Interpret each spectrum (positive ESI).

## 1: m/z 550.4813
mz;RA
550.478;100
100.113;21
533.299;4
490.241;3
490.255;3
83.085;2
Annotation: By mass alone: 100.113 C6H14N+, 83.085 C6H11+. Candidate ion formulas, none certain: C34H64NO4+ (score 0.34, explains 51%). Retention 3.8 min.

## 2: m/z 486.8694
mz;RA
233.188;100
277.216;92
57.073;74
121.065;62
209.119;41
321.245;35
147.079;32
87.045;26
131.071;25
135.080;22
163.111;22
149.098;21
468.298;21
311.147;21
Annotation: By mass alone: 131.071 C6H11O3+, 87.045 C4H7O2+. Retention 3.9 min.

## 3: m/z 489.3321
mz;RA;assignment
489.334;100;C28H50KO4+ precursor
472.331;13;C28H49KO3+•
359.203;8;
472.347;2;
204.980;2;
Annotation: Tentative composition C28H50KO4+. This ion alone may not settle the call. Retention 4.0 min.

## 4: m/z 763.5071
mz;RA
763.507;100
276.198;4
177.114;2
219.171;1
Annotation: Tentative composition C42H71N2O10+. Retention 4.2 min.

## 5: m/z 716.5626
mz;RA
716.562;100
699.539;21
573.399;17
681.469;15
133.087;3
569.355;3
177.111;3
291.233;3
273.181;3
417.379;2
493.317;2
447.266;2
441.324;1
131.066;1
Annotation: Mass differences fit NH3 to 699.539. By mass alone: 133.087 C6H13O3+. Possible markers: 133.087 (polyethylene glycol unit). Retention 4.3 min.

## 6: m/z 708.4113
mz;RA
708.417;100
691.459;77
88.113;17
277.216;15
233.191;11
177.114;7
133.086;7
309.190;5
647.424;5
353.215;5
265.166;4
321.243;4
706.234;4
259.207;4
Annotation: By mass alone: 133.086 C6H13O3+, 88.113 C5H14N+. Retention 4.5 min.

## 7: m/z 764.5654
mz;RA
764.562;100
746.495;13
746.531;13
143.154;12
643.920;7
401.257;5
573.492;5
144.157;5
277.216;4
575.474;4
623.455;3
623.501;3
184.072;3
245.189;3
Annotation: By mass alone: 143.154 C8H19N2+. Retention 5.0 min.

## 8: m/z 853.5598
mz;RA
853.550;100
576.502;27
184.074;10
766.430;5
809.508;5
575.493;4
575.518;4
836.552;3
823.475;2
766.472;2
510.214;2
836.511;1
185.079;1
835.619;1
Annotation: Tentative composition C43H83NO13P+. What was isolated is the M+1 isotope of that ion. Retention 5.2 min.

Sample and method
Sample origin: Rattus norvegicus
Study design: Rats selectively bred for low (LCR) or high (HCR) running capacity were sampled at rest or after 10 minutes of exercise. Mitochondria isolated from gastrocnemius muscle were profiled by lipidomics-style LC-MS. The design compares exercise versus rest and the two lines.
Treatment: 10 minutes exercise
Method: positive mode
Strain: low capacity runner (LCR)
Material: isolated skeletal muscle mitochondria (gastrocnemius)
Title: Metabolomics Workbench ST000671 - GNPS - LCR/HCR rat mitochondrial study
